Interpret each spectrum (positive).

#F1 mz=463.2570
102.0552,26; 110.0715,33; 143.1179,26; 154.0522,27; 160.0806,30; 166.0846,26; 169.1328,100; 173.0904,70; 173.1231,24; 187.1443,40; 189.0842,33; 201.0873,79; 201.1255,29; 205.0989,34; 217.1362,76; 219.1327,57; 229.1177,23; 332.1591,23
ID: Best ion formula, uncertain: C20H39N4O6S+. This spectrum alone may not be enough to confirm it. (p = 0.58). RT = 3.3 min.
Peak assignments: 102.0552: C4H8NO2+ | 110.0715: C5H8N3+ | 143.1179: C7H15N2O+ | 154.0522: C4H12NO3S+ | 166.0846: C7H10N4O+• | 169.1328: C9H17N2O+ | 173.0904: C7H13N2O3+ | 187.1443: C9H19N2O2+ | 201.0873: C8H13N2O4+ | 205.0989: C8H17N2O2S+ | 217.1362: C10H21N2OS+ | 219.1327: C9H19N2O4+ | 229.1177: C10H17N2O4+

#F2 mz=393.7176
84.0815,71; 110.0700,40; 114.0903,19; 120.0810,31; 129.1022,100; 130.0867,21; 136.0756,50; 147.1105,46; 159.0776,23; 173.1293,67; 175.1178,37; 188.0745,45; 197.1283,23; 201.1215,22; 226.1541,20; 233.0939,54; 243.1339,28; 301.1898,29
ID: By mass alone: 130.0867 C6H12NO2+, 120.0810 C8H10N+, 84.0815 C5H10N+. Possible markers: 120.0810 (phenylalanine immonium), 84.0815 (lysine or pipecolate immonium). RT = 3.3 min

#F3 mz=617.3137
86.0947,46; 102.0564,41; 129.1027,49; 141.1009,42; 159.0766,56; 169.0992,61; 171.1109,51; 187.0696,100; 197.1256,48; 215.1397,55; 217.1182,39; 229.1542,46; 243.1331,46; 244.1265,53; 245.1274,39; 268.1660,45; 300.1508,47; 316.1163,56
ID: Best ion formula, uncertain: C26H45N6O11+. This spectrum alone may not be enough to confirm it. (p = 0.59). RT = 3.4 min.
Peak assignments: 129.1027: C6H13N2O+ | 141.1009: C7H13N2O+ | 159.0766: C6H11N2O3+ | 197.1256: C8H15N5O+• | 215.1397: C10H19N2O3+ | 229.1542: C11H21N2O3+ | 244.1265: C8H16N6O3+• | 245.1274: C14H17N2O2+ | 300.1508: C8H22N5O7+

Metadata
Sample origin: Mus musculus
Mass spectrometer: maXis
Run details: background: antibiotic treated (ampicillin, vancomycin, neomycin, metronidazole); treatment: gavage of Taurocholic acid; health: healthy; extract: methanol-water (7:3); material: duodenum; method: C18 reverse phase, ESI positive, maXis Impact HD
Project: Antibiotic Mice All Tissue
Keywords: Antibiotics, Bile Acids, Mice tissue
